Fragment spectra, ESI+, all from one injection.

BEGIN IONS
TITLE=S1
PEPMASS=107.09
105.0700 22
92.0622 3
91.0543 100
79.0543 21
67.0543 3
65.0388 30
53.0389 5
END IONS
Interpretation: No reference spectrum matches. No confident formula. tR 14.3 min.

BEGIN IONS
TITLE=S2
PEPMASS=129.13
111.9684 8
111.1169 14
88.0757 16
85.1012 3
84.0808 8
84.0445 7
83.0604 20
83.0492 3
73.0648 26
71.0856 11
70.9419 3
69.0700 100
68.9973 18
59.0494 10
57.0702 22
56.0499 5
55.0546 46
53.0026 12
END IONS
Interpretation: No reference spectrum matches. No confident formula. tR 14.1 min.

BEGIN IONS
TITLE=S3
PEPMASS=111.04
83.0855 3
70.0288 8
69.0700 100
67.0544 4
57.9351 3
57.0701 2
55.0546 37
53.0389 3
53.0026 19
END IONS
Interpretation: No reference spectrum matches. No confident formula. tR 14.2 min.

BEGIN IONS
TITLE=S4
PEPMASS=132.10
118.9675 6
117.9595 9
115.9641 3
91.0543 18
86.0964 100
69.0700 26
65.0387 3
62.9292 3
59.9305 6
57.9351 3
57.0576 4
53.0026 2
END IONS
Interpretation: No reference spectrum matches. No confident formula. By mass alone: 86.0964 C5H12N+. Commonly read as 86.0964 (leucine or isoleucine immonium), though other structures fit. tR 14.4 min.

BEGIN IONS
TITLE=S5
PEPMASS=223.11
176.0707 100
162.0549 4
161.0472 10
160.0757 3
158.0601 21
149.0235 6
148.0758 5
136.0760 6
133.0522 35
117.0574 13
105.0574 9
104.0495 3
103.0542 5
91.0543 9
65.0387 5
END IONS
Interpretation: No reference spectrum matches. No confident formula. By mass alone: 136.0760 C8H10NO+, 91.0543 C7H7+. tR 14.1 min.

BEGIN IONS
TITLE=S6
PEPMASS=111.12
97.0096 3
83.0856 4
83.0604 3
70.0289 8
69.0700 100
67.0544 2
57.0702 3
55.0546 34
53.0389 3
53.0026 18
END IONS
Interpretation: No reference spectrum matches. No confident formula. tR 14.2 min.

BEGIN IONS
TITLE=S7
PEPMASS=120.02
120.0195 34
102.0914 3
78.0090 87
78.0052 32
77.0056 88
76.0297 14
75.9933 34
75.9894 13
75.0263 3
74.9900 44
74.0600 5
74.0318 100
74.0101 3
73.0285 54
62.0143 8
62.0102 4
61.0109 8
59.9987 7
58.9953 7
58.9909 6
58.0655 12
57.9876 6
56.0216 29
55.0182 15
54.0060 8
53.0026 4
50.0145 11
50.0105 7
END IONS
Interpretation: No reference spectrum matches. No confident formula. By mass alone: 55.0182 C3H3O+. tR 14.2 min.

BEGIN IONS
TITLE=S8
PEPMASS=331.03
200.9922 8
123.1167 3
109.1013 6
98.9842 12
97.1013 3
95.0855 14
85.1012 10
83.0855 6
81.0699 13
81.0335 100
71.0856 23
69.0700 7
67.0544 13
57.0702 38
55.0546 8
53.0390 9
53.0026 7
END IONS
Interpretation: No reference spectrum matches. No confident formula. By mass alone: 109.1013 C8H13+, 95.0855 C7H11+, 85.1012 C6H13+, 83.0855 C6H11+, 81.0699 C6H9+, 81.0335 C5H5O+, 71.0856 C5H11+, 69.0700 C5H9+, 67.0544 C5H7+, 57.0702 C4H9+, 55.0546 C4H7+, 53.0390 C4H5+. tR 14.1 min.

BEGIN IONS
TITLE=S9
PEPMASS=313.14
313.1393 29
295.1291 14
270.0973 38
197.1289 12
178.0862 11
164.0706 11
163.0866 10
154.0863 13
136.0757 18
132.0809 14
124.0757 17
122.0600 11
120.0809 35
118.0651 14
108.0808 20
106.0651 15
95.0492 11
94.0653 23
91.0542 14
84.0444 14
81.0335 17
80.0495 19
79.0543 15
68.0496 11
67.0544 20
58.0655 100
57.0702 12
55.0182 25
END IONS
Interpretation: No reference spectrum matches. No confident formula. By mass alone: 154.0863 C8H12NO2+, 136.0757 C8H10NO+, 132.0809 C9H10N+, 124.0757 C7H10NO+, 122.0600 C7H8NO+, 120.0809 C8H10N+, 118.0651 C8H8N+, 108.0808 C7H10N+, 106.0651 C7H8N+, 95.0492 C6H7O+, 94.0653 C6H8N+, 91.0542 C7H7+, 84.0444 C4H6NO+, 81.0335 C5H5O+, 80.0495 C5H6N+, 79.0543 C6H7+, 68.0496 C4H6N+, 67.0544 C5H7+, 58.0655 C3H8N+, 57.0702 C4H9+, 55.0182 C3H3O+. Commonly read as 136.0757 (tyrosine immonium), 120.0809 (phenylalanine immonium), though other structures fit. tR 14.4 min.

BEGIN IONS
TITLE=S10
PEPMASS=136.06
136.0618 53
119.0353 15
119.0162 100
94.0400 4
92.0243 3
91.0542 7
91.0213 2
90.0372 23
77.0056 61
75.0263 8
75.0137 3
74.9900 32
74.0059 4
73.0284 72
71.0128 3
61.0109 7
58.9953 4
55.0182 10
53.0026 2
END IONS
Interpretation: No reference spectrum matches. No confident formula. By mass alone: 119.0353 C5H3N4+, 73.0284 C3H5O2+. tR 14.3 min.

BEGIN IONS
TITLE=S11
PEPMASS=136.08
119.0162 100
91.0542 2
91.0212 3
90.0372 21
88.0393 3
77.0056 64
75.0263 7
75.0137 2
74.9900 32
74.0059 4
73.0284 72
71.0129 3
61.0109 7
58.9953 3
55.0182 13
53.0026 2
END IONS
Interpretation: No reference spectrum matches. No confident formula. tR 14.3 min.

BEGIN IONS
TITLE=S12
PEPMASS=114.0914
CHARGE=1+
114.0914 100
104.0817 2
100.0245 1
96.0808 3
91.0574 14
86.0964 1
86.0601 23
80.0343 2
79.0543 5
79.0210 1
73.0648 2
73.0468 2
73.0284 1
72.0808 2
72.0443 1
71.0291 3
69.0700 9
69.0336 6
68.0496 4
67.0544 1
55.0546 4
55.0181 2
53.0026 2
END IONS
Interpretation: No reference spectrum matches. No confident formula. By mass alone: 96.0808 C6H10N+, 86.0601 C4H8NO+, 73.0648 C4H9O+, 72.0808 C4H10N+, 72.0443 C3H6NO+, 69.0700 C5H9+, 69.0336 C4H5O+, 68.0496 C4H6N+, 55.0546 C4H7+, 55.0181 C3H3O+. tR 14.0 min.

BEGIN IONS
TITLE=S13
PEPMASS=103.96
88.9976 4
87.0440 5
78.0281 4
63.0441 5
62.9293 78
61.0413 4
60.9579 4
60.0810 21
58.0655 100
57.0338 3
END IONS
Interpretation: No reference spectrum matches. No confident formula. tR 14.0 min.

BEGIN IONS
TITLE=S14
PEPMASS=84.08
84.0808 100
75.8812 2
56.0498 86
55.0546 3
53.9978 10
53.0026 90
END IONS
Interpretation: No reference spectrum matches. No confident formula. By mass alone: 56.0498 C3H6N+. tR 14.2 min.

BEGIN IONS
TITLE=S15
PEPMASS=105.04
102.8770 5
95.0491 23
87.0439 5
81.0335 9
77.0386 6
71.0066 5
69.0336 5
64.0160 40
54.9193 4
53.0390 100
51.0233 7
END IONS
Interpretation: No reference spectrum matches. No confident formula. tR 14.4 min.

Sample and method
Mass spectrometer: Q Exactive
Run type: standard
Method: MS/MS fragmentation, positive mode
Material: metabolite standard mixture 2 (amino acids, organic acids, sugars, lactones, carnitine, choline)
Data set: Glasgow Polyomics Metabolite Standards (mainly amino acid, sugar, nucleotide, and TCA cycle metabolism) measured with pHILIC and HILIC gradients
Tags: Metabolite Standards, Reference Compounds, Amino acids, Sugars, TCA cycle intermediates, pHILIC
